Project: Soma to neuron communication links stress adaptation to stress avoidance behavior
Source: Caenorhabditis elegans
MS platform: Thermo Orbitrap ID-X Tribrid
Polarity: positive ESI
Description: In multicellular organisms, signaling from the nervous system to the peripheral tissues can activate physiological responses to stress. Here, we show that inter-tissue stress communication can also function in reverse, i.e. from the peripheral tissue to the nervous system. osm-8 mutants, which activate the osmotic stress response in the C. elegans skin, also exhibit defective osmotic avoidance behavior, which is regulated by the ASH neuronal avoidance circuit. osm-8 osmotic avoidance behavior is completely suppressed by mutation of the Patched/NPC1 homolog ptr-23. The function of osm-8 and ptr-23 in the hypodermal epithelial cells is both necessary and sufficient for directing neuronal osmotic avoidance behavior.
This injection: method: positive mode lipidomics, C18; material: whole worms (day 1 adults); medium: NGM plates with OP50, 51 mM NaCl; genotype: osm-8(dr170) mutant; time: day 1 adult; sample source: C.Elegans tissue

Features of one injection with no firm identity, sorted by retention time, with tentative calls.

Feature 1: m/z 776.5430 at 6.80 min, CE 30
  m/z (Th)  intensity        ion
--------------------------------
  359.0260          5
  355.0702         10
  271.2342          3
  184.0732        100 C5H15NO4P+
  108.0550          3
   86.0962          4  C5H12N+
   85.0303          4
Likely the lipid PS 35:1 (C41H78NO10P, [M+H]+). The spectrum may be mixed.

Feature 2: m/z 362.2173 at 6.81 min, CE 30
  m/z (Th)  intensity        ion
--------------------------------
  300.7113         46
  221.8282         47
  190.7982         50
  115.0755         87 C6H11O2+
  113.0603         83  C6H9O2+
  111.0802         63  C7H11O+
   99.0442         62  C5H7O2+
   97.0648        100   C6H9O+
   88.1119         85  C5H14N+
   74.0962         62  C4H12N+
   56.0182         47
Ion formula probably C17H32NO7+.
Chance of each structure for C17H28O7 [M+NH4]+: [6-oxo-6-(2-prop-2-enoyloxyethoxy)hexyl] 6-hydroxyhexanoate, C=CC(=O)OCCOC(=O)CCCCCOC(=O)CCCCCO 0.16 | Monic acid A, CC(=CC(=O)O)CC1OCC(CC2OC2C(C)C(C)O)C(O)C1O 0.03 | not listed 0.81

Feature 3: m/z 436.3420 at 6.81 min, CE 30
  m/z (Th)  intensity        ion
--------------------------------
  267.1468         12 C14H21NO4+•
  167.0343         24  C8H7O4+
  149.0232        100  C8H5O3+
  123.0804         15  C8H11O+
   71.0852         15   C5H11+
   57.0697         14    C4H9+
Likely formula C26H42O4 ([M+NH4]+, ion C26H46NO4+). Likely class: Benzene and substituted derivatives.
Chance of each structure for C26H42O4 [M+NH4]+: Dinonyl phthalate, CCCCCCCCCOC(=O)c1ccccc1C(=O)OCCCCCCCCC 0.11 | Octyl decyl phthalate, CCCCCCCCCCOC(=O)c1ccccc1C(=O)OCCCCCCCC 0.05 | 1-O-heptyl 2-O-undecyl benzene-1,2-dicarboxylate, CCCCCCCCCCCOC(=O)c1ccccc1C(=O)OCCCCCCC 0.04 | bis(2-ethylheptyl) benzene-1,2-dicarboxylate, CCCCCC(CC)COC(=O)c1ccccc1C(=O)OCC(CC)CCCCC 0.03 | not listed 0.77

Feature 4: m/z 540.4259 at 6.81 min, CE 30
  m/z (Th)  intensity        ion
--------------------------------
  540.4224         36 precursor
  340.3206        100 C21H42NO2+
  327.1976          8
  283.2611         16
  194.7994          7
  133.0854         16
  123.1164         37   C9H15+
   89.0595         16
   88.1119          8  C5H14N+
Likely formula C31H57NO6 ([M+H]+, ion C31H58NO6+). Likely class: Fatty Acyls.
Chance of each structure for C31H57NO6 [M+H]+: CCCCCCCCCCCCCCCC(=O)OCCN1C(C)(C)CC(OC(=O)CCC(=O)O)CC1(C)C (in silico) 0.23 | not listed 0.77

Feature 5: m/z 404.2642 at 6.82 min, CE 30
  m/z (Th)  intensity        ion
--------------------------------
  137.9925         22
  132.8539         19
   88.1120        100  C5H14N+
   70.9347         21
   59.0602         30
Ion formula probably C20H38NO7+. This scan alone may not settle the call.

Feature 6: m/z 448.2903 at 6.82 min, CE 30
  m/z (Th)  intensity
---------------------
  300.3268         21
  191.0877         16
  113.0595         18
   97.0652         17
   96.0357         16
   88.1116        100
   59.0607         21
By mass alone: 113.0595 C6H9O2+, 88.1116 C5H14N+, 59.0607 C2H7N2+.

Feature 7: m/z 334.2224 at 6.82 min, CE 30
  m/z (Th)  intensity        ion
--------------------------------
  283.7173         32
  229.7402         26
  169.0856         40 C9H13O3+ (loss of C7H19NO3)
  131.0703         29 C6H11O3+
  121.0998         30
  113.0600         44  C6H9O2+
  111.0801         36  C7H11O+
  101.0599         82  C5H9O2+
   97.0651        100   C6H9O+
Likely formula C16H28O6 ([M+NH4]+, ion C16H32NO6+). The spectrum may be mixed.

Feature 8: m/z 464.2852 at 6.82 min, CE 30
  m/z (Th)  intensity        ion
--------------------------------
   98.8827         38
   88.1124        100  C5H14N+
   79.0653         44
   74.0965         81  C4H12N+
Ion formula probably C22H42NO9+. This ion alone may not settle the call.

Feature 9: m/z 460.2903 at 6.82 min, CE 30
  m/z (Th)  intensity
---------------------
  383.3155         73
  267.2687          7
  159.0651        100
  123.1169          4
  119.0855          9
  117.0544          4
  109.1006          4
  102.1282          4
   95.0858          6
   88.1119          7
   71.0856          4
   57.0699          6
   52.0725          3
By mass alone: 159.0651 C7H11O4+, 119.0855 C9H11+, 95.0858 C7H11+, 88.1119 C5H14N+, 57.0699 C4H9+. The spectrum may be mixed.

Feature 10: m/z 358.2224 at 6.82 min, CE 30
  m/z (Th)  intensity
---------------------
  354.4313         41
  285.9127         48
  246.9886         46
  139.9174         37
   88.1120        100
Ion formula probably C18H32NO6+. This scan alone may not settle the call. Much of the strong signal is not assigned to this ion. The spectrum may be mixed.

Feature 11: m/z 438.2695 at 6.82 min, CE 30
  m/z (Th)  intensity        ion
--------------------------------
  239.1483        100 C10H23O6+ (loss of C10H17NO3)
  167.0991         55
  133.0858         96 C6H13O3+
   89.0596         75  C4H9O2+
Ion formula probably C20H40NO9+. This ion alone may not settle the call. The spectrum may be mixed.

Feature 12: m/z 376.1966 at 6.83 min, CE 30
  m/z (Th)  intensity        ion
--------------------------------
  123.0805         50  C8H11O+
   99.0443         53  C5H7O2+
   88.1122        100
   59.0604         43
Ion formula probably C17H30NO8+. This scan alone may not settle the call. The spectrum may be mixed.

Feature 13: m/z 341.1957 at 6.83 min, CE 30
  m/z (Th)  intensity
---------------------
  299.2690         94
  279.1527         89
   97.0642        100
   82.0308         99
Ion formula probably C18H29O6+. This ion alone may not settle the call. Much of the strong signal is not assigned to this ion. The spectrum may be mixed.

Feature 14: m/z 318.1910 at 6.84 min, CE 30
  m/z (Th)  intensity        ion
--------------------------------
  266.9798         40
  157.0862         56 C8H13O3+ (loss of C7H15NO3)
  115.0753         85 C6H11O2+
  113.0601         77  C6H9O2+
  101.0594         44  C5H9O2+
   99.0440        100  C5H7O2+
   97.0648         74   C6H9O+
   60.0847         40
Likely formula C15H24O6 ([M+NH4]+, ion C15H28NO6+).

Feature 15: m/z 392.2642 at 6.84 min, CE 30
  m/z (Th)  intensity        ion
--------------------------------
  375.7896          5
  168.0372          6
  167.0341         11  C8H7O4+
  150.0262         35
  149.0233        100  C8H5O3+
  115.0752          5 C6H11O2+
  113.0592          8  C6H9O2+
   99.0443          8  C5H7O2+
   97.0648          9   C6H9O+
   88.1120         16  C5H14N+
   71.0856         10   C5H11+
   71.0496          5   C4H7O+
   60.0814          5  C3H10N+
   57.0696          8    C4H9+
Ion formula probably C19H38NO7+. This ion alone may not settle the call. The spectrum may be mixed.

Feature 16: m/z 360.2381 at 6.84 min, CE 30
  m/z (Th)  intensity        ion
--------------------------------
  357.2653         27
  248.0569         26
  113.0603         25  C6H9O2+
   88.1121        100  C5H14N+
   71.9596         26
   60.0808         27  C3H10N+
Ion formula probably C18H34NO6+. This scan alone may not settle the call. The spectrum may be mixed.

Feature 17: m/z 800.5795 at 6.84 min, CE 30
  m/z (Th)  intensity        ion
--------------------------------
  800.5720          3 precursor
  255.2770          2
  219.1741         35 C15H23O+
  202.1413          1
  185.0764          2
  184.0948          1
  184.0731        100 C5H15NO4P+
  104.1066          1
   86.0965          3
Likely the lipid PC 36:3;O (C44H82NO9P, [M+H]+).

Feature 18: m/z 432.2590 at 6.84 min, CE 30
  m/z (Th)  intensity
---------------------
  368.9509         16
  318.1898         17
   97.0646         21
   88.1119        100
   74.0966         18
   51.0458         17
By mass alone: 97.0646 C6H9O+, 88.1119 C5H14N+, 74.0966 C4H12N+. The spectrum may be mixed.

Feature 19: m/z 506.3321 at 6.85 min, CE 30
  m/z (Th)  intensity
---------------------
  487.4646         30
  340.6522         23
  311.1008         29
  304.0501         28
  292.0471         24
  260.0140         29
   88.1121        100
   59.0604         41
By mass alone: 88.1121 C5H14N+, 59.0604 C2H7N2+. The spectrum may be mixed.

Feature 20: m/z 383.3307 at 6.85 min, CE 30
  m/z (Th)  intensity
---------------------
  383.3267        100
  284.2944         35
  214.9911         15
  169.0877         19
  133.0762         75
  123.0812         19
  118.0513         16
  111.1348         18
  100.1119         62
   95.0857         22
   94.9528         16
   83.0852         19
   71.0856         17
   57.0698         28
By mass alone: 133.0762 C8H9N2+, 100.1119 C6H14N+, 95.0857 C7H11+, 83.0852 C6H11+, 71.0856 C5H11+, 57.0698 C4H9+. The spectrum may be mixed.

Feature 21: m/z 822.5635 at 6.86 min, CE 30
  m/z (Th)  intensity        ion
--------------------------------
  681.5488          2
  639.4992          6
  505.6726          2
  185.0775          3
  184.0731        100 C5H15NO4P+
  184.0517          4
  144.9176          2
  124.9990          2
  104.1068          2
  102.9597          2
  102.0442          2
   86.0963          5  C5H12N+
Likely formula C46H80NO9P ([M+H]+, ion C46H81NO9P+). Likely class: Glycerophospholipids.

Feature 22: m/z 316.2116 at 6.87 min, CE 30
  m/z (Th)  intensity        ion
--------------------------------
  316.2102        100 precursor
  203.8777         72
  111.0444         81  C6H7O2+
  102.0909        100 C5H12NO+
   68.0905         62
Ion formula probably C16H30NO5+. The spectrum may be mixed.
